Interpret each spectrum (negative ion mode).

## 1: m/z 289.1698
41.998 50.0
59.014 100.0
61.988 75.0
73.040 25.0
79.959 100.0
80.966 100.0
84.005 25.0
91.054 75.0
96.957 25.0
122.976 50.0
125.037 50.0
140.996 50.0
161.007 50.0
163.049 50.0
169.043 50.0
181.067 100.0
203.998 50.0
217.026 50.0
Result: Fragments with one fitting formula: 73.040 C2H5N2O-, 59.014 C2H3O2-. Retention 1.3 min.

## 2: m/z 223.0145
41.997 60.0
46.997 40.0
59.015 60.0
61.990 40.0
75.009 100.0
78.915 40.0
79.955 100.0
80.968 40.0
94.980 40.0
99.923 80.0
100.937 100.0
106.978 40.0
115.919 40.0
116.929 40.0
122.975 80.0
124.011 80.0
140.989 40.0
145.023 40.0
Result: Fragments with one fitting formula: 75.009 C2H3O3-, 59.015 C2H3O2-. Retention 1.3 min.

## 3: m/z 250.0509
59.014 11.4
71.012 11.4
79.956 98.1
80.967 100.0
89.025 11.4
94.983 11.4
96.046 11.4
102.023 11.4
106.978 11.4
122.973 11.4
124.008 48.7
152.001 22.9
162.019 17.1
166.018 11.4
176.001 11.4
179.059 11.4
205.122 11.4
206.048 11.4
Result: Fragments with one fitting formula: 89.025 C3H5O3-, 59.014 C2H3O2-. Retention 1.3 min.

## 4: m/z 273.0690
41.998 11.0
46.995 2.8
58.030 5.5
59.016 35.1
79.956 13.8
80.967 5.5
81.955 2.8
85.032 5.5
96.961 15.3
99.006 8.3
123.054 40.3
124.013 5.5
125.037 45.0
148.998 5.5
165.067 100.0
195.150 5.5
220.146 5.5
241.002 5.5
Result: Fragments with one fitting formula: 85.032 C4H5O2-, 59.016 C2H3O2-, 58.030 C2H4NO-. Retention 1.3 min.

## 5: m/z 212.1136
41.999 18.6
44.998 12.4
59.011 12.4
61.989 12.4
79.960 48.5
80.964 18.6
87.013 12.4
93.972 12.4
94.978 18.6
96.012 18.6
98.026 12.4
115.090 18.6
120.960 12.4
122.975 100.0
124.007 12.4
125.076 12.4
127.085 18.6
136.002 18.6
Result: No annotation. Retention 1.4 min.

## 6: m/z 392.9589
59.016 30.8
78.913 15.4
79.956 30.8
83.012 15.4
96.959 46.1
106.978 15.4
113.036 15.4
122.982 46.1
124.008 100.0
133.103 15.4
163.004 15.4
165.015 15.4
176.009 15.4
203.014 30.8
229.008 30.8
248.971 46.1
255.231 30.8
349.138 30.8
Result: Fragments with one fitting formula: 133.103 C10H13-, 59.016 C2H3O2-. The spectrum may be mixed. Retention 1.4 min.

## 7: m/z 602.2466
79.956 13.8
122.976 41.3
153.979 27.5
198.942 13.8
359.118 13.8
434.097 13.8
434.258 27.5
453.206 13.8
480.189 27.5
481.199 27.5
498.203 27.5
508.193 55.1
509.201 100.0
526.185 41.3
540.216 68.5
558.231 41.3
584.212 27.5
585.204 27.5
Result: No confident match or formula. Retention 1.4 min.

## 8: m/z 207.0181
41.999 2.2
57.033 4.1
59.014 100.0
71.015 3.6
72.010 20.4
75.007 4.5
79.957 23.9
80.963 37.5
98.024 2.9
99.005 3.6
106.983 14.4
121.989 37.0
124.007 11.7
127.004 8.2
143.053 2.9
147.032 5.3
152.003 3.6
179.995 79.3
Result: Fragments with one fitting formula: 72.010 C2H2NO2-, 59.014 C2H3O2-. Retention 1.4 min.

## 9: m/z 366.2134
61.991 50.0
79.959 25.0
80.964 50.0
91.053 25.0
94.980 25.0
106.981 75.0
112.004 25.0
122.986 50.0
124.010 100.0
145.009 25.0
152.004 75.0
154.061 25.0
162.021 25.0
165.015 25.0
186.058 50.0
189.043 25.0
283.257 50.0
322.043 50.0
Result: Fragments with one fitting formula: 112.004 C4H2NO3-. Retention 1.4 min.

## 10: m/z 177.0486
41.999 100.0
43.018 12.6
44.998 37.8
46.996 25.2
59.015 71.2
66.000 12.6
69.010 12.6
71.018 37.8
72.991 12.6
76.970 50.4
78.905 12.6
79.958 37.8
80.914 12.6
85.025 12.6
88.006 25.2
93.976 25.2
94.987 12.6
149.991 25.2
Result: Not annotated. Retention 1.4 min.

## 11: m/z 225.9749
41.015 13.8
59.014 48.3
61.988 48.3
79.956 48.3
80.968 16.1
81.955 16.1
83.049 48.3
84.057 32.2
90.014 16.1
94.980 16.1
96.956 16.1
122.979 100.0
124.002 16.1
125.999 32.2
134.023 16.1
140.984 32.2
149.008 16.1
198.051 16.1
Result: Fragments with one fitting formula: 59.014 C2H3O2-. The spectrum may be mixed. Retention 1.4 min.

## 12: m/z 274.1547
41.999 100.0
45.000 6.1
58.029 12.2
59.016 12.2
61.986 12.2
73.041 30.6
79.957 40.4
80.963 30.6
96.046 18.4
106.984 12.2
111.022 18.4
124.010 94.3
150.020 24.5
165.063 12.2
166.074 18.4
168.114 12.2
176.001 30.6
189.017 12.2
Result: Fragments with one fitting formula: 73.041 C2H5N2O-, 59.016 C2H3O2-, 58.029 C2H4NO-. Retention 1.5 min.

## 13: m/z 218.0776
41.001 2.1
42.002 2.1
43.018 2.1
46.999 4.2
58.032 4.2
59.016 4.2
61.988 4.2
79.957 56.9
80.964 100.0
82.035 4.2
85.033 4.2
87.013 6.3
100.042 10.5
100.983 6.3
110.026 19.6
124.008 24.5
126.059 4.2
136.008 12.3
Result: Fragments with one fitting formula: 110.026 C5H4NO2-. Retention 1.5 min.

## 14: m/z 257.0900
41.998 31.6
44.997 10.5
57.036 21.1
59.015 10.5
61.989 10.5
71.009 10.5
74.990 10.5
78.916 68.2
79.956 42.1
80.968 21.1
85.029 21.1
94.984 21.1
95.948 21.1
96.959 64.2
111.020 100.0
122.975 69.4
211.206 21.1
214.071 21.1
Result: Fragments with one fitting formula: 59.015 C2H3O2-, 57.036 C3H5O-. Retention 1.5 min.

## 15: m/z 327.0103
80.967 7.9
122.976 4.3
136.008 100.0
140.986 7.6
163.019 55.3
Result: Tentative formulas, best first: C12H11N2O5S2- (score 0.57, explains 95%). The first would be C12H12N2O5S2 as [M-H]-. Under C12H11N2O5S2-: assigned ions: 136.008 C3H6NO3S-, 122.976 C2H3O4S-, 80.967 HO3S-. Retention 1.5 min.

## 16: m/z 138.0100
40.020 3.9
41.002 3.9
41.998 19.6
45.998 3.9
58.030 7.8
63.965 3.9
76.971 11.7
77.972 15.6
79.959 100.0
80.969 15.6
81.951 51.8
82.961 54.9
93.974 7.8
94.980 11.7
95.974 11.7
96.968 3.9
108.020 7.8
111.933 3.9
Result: Likely inorganic or metal-containing ion. Retention 1.5 min.

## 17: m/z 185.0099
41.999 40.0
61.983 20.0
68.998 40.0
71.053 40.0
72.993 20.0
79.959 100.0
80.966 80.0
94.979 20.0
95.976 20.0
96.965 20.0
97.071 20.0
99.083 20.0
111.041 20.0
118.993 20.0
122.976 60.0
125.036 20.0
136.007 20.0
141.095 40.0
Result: Fragments with one fitting formula: 72.993 C2HO3-. Retention 1.5 min.

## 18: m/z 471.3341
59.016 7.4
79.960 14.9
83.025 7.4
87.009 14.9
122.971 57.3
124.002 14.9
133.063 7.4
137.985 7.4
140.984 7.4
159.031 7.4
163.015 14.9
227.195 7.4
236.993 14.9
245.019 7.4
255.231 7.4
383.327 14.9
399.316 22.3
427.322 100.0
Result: Fragments with one fitting formula: 87.009 C3H3O3-, 83.025 C3H3N2O-, 59.016 C2H3O2-. Retention 1.5 min.

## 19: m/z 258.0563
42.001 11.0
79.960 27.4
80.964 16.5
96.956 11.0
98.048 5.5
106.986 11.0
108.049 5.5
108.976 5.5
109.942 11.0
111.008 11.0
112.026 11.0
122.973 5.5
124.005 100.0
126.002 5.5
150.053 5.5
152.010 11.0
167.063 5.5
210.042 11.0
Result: Tentative formulas, best first: C8H11F3NO5- (score 0.15, explains 57%). The spectrum may be mixed. Retention 1.5 min.

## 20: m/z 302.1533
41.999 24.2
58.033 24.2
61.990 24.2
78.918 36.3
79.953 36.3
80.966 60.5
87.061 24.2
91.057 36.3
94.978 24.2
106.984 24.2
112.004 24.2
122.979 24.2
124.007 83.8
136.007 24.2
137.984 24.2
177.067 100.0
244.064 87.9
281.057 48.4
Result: Fragments with one fitting formula: 112.004 C4H2NO3-, 91.057 C7H7-. Retention 1.5 min.

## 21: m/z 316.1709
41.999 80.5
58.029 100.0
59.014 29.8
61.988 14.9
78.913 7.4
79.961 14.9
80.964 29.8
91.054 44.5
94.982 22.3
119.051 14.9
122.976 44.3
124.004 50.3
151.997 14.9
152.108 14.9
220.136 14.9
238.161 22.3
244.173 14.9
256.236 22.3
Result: Fragments with one fitting formula: 59.014 C2H3O2-, 58.029 C2H4NO-. Retention 1.5 min.

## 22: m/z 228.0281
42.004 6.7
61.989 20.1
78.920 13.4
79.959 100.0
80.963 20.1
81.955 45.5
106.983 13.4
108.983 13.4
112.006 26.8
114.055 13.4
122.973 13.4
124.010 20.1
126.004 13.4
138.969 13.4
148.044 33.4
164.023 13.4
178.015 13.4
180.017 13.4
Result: Fragments with one fitting formula: 112.006 C4H2NO3-. Retention 1.5 min.

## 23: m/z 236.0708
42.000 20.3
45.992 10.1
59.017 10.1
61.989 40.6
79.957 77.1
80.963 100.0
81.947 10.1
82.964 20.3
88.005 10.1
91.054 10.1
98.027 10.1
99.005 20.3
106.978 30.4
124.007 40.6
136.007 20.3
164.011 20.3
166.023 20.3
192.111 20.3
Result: Fragments with one fitting formula: 98.027 C4H4NO2-. Retention 1.5 min.

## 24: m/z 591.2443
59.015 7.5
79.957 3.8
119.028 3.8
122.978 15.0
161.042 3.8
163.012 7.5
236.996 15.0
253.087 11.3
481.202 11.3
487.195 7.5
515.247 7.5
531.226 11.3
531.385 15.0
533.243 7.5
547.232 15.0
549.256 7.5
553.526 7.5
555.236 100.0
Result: Losses from the precursor: C2H4O2 to 531.226. Fragments with one fitting formula: 59.015 C2H3O2-. Retention 1.6 min.

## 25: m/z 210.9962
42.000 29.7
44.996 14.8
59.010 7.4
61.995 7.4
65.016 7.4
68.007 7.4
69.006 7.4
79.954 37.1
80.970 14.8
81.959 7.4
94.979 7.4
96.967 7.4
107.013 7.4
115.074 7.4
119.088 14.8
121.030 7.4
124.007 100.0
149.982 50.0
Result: Unassigned. Retention 1.6 min.

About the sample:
Organism or sample type: Haliotis discus hannai
Mass spectrometer: ABI Sciex 5600 TripleTOF
Material: hepatopancreas
Acclimation: 30 °C for 62 days
Treatment: 31 °C acute heat for 3 hours
Method: negative ion mode, HILIC
This injection: heat exposure: group H exposure to 31°C for 3hours; chromatography: HILIC; Acquity UPLC BEH Amide (100 x 2.1mm, 1.7µm)
Study: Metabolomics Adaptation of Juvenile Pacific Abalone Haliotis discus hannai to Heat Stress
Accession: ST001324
